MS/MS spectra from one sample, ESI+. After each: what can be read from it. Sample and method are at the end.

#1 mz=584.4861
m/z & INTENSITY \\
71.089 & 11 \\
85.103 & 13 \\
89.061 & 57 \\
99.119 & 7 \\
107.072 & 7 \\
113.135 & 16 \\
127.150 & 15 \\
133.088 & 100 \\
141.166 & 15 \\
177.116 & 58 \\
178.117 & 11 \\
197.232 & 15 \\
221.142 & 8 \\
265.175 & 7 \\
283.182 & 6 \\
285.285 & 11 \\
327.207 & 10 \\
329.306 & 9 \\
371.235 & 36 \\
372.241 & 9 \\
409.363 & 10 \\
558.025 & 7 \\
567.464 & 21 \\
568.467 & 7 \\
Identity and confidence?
Precursor loses NH3 to 567.464. By mass alone: 127.150 C9H19+, 89.061 C4H9O2+, 85.103 C6H13+. Possible markers: 89.061 (polyethylene glycol unit). Retention time: 7.8 min.

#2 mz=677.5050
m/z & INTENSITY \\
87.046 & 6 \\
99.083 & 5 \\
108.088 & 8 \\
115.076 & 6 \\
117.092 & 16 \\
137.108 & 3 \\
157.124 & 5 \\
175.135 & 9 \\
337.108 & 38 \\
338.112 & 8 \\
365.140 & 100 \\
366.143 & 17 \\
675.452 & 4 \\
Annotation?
Tentative composition C37H70N2NaO7+. A better scan would help confirm this. Retention time: 9.0 min.

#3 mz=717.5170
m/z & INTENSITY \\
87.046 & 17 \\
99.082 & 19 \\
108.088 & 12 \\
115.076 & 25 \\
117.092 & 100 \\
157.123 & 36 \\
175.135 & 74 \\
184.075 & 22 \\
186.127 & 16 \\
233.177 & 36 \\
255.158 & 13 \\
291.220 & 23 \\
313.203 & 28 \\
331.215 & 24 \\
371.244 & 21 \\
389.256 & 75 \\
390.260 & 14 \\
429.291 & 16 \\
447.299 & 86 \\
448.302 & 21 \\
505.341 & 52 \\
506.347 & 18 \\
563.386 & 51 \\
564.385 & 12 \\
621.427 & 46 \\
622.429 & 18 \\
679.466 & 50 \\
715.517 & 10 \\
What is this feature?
Formula candidates: C39H73O11+ 0.17. Retention time: 9.2 min.

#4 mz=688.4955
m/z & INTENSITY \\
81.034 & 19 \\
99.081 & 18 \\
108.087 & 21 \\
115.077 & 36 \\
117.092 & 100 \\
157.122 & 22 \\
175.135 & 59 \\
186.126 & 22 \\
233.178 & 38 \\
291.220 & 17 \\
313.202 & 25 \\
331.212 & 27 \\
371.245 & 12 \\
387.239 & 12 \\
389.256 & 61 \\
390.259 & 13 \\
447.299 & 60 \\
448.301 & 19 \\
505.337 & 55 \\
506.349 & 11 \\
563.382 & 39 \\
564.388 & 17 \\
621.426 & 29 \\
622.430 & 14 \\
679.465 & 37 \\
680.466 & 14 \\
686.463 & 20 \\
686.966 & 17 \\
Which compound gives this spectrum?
Tentative composition C37H70NO10+. This ion alone may not settle the call. Retention time: 9.0 min.
Assigned peaks: m/z 563.382 C29H55O10+ | m/z 505.337 C26H49O9+ | m/z 447.299 C23H43O8+ | m/z 389.256 C20H37O7+ | m/z 387.239 C20H35O7+ | m/z 371.245 C20H35O6+ | m/z 331.212 C17H31O6+ | m/z 313.202 C17H29O5+ | m/z 175.135 C9H19O3+ | m/z 157.122 C9H17O2+ | m/z 117.092 C6H13O2+ | m/z 115.077 C6H11O2+ | m/z 99.081 C6H11O+ | m/z 81.034 C5H5O+

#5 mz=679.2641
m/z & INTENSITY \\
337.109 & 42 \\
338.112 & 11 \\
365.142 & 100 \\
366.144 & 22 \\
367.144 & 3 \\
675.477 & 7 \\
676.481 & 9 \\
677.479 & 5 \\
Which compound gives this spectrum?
Formula candidates: C33H43O15+ 0.26. Retention time: 8.3 min.

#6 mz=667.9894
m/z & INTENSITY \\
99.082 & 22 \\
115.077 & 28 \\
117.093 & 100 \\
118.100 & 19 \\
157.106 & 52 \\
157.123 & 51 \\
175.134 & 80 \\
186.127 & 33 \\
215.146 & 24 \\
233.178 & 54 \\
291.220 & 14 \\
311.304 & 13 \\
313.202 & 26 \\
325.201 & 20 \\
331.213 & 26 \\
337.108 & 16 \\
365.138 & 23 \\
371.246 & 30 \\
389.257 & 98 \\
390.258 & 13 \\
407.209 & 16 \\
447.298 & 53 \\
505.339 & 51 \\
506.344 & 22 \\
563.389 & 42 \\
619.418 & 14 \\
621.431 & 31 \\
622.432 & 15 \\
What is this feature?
By mass alone: 117.093 C6H13O2+, 99.082 C6H11O+. Retention time: 8.8 min.

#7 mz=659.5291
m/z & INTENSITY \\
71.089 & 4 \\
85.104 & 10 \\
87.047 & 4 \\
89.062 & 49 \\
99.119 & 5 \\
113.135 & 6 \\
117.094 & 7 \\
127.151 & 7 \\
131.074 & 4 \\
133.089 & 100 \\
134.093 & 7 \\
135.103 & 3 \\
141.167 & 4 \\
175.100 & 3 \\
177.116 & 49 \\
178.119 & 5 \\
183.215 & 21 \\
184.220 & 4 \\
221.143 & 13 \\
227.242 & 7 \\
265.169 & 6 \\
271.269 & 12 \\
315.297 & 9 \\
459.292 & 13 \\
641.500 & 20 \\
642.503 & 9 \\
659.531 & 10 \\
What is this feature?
Tentative composition C39H72NaO6+. The call may need more than this one scan. Some main peaks are unassigned, so the spectrum may be mixed. Retention time: 7.5 min.

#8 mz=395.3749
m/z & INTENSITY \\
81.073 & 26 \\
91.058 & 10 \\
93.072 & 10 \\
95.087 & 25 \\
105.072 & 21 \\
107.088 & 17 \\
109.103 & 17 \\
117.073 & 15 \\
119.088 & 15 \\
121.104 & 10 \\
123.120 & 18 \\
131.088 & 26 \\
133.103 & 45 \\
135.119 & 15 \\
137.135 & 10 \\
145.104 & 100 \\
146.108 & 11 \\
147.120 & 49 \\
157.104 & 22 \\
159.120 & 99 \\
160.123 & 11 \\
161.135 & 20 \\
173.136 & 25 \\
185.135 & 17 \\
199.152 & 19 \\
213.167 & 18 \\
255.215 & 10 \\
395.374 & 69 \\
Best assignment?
By mass alone: 109.103 C8H13+, 95.087 C7H11+, 93.072 C7H9+. Retention time: 7.9 min.

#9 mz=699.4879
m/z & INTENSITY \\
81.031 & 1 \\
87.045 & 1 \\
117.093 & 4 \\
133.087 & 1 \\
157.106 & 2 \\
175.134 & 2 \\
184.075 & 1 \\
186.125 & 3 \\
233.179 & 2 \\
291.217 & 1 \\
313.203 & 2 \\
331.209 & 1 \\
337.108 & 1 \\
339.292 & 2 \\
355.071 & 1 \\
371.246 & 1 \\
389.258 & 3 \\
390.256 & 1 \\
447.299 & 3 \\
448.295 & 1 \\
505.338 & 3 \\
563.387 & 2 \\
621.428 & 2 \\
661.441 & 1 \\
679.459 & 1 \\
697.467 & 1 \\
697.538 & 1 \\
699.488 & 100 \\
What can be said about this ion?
By mass alone: 87.045 C4H7O2+. Retention time: 9.0 min.

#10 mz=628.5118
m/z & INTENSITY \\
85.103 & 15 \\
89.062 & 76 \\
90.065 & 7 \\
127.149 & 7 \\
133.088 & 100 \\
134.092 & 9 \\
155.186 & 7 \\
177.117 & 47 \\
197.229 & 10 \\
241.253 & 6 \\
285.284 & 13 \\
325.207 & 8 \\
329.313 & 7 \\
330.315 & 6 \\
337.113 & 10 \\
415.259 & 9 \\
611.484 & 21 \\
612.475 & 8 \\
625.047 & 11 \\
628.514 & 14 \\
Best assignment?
Precursor loses NH3 to 611.484. By mass alone: 127.149 C9H19+, 89.062 C4H9O2+. Possible markers: 89.062 (polyethylene glycol unit). Retention time: 8.0 min.

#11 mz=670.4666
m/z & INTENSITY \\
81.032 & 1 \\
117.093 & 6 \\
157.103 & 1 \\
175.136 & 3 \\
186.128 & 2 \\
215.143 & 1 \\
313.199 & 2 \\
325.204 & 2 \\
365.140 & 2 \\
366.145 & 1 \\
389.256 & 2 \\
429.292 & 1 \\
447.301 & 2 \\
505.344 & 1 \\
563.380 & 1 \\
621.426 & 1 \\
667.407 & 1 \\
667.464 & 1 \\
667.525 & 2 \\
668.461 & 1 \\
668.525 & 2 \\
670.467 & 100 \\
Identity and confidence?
Formula candidates: C40H64NO7+ 0.11. Retention time: 8.8 min.

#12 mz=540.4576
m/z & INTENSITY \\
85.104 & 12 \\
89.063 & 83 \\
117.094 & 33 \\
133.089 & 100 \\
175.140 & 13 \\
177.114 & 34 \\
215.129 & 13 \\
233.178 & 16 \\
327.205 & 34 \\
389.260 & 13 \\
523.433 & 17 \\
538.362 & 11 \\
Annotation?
Tentative composition C32H62NO5+. A better scan would help confirm this. Retention time: 7.9 min.

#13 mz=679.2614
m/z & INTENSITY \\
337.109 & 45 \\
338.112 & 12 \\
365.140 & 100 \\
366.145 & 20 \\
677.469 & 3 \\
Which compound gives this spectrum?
Formula candidates: C33H43O15+ 0.44. Retention time: 8.9 min.

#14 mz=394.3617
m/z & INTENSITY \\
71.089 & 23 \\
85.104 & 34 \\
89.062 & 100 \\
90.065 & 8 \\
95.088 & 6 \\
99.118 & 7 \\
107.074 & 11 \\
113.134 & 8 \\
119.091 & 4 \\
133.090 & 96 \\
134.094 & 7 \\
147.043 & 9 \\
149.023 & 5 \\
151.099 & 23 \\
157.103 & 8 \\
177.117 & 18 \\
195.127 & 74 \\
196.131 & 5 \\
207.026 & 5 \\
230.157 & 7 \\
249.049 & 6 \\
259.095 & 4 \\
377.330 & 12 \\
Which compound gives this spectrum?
By mass alone: 113.134 C8H17+, 99.118 C7H15+. Retention time: 7.5 min.

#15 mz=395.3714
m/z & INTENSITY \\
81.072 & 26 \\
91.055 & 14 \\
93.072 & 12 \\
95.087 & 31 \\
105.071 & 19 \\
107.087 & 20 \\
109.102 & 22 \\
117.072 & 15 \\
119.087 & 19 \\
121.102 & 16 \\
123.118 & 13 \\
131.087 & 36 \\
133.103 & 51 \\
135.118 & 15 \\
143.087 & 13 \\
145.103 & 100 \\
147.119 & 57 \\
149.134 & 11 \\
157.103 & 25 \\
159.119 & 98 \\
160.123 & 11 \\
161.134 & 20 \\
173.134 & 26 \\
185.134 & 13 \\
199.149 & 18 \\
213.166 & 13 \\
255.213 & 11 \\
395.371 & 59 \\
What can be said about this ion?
Tentative composition C29H47+. Class: Steroids and steroid derivatives. A better scan would help confirm this. Retention time: 9.3 min.
Assigned peaks: m/z 395.371 precursor | m/z 255.213 C19H27+ | m/z 213.166 C16H21+ | m/z 199.149 C15H19+ | m/z 185.134 C14H17+ | m/z 173.134 C13H17+ | m/z 161.134 C12H17+ | m/z 159.119 C12H15+ | m/z 157.103 C12H13+ | m/z 149.134 C11H17+ | m/z 147.119 C11H15+ | m/z 145.103 C11H13+ | m/z 143.087 C11H11+ | m/z 135.118 C10H15+ | m/z 133.103 C10H13+ | m/z 131.087 C10H11+ | m/z 123.118 C9H15+ | m/z 121.102 C9H13+ | m/z 119.087 C9H11+ | m/z 117.072 C9H9+ | m/z 109.102 C8H13+ | m/z 107.087 C8H11+ | m/z 105.071 C8H9+ | m/z 95.087 C7H11+ | m/z 93.072 C7H9+ | m/z 91.055 C7H7+ | m/z 81.072 C6H9+
Chance of each structure: 0.15 Ikshusterol, CCC(CCC(C)C1CCC2C3C(O)C=C4CC(O)CCC4(C)C3CCC12C)C(C)C as [M+H-2H2O]+ | 0.04 Stigmast-4-ene-3,6-diol, CCC(CCC(C)C1CCC2C3CC(O)C4=CC(O)CCC4(C)C3CCC12C)C(C)C as [M+H-2H2O]+ | 0.03 CCC(CCC(C)C1CCC2C3C=CC4=CC=CCC4(C)C3CCC12C)C(C)C as [M+H]+ | 0.78 not listed

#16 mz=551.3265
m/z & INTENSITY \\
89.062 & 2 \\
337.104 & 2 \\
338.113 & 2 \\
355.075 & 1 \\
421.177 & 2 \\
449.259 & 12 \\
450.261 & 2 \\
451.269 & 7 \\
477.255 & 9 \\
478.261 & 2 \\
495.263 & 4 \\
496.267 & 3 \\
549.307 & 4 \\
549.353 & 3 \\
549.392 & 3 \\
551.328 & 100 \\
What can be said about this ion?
Likely formula C33H43FN2O4 ([M+H]+, ion C33H44FN2O4+). A better scan would help confirm this. Retention time: 8.4 min.
Assigned peaks: m/z 551.328 precursor | m/z 495.263 C29H36FN2O4+ | m/z 477.255 C29H34FN2O3+ | m/z 421.177 C26H26FO4+
Chance of each structure for C33H43FN2O4 [M+H]+: 0.27 Cc1nc2c(cc(C3CCC(C)(C)CC3)n2C)c(-c2cc(F)c3c(c2C)CCCO3)c1C(OC(C)(C)C)C(=O)O | 0.73 not listed

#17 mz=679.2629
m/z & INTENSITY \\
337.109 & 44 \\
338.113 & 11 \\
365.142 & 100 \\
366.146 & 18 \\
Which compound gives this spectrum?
Formula candidates: C33H43O15+ 0.26. Retention time: 8.3 min.

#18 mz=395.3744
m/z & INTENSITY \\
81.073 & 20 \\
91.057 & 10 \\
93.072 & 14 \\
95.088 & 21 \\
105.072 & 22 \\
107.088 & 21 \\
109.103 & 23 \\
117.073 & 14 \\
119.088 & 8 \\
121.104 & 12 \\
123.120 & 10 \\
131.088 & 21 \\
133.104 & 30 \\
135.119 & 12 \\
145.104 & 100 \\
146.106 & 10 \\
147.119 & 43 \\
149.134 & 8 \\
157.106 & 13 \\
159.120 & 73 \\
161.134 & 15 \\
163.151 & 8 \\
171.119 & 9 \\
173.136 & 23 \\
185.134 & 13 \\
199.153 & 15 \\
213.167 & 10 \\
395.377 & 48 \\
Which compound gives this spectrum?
By mass alone: 149.134 C11H17+, 135.119 C10H15+, 109.103 C8H13+, 95.088 C7H11+. Retention time: 7.9 min.

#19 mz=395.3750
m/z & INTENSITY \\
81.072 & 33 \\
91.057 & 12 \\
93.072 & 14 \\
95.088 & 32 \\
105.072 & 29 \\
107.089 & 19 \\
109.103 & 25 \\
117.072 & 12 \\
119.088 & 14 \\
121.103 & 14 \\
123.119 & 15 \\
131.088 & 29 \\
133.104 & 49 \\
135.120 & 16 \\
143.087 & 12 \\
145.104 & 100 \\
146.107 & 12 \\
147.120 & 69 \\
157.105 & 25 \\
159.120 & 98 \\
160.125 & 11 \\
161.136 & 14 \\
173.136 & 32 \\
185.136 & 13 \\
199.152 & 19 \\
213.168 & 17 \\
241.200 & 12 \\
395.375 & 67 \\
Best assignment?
By mass alone: 121.103 C9H13+, 95.088 C7H11+. Retention time: 7.8 min.

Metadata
Organism: Homo sapiens
Acquired on: maXis
Study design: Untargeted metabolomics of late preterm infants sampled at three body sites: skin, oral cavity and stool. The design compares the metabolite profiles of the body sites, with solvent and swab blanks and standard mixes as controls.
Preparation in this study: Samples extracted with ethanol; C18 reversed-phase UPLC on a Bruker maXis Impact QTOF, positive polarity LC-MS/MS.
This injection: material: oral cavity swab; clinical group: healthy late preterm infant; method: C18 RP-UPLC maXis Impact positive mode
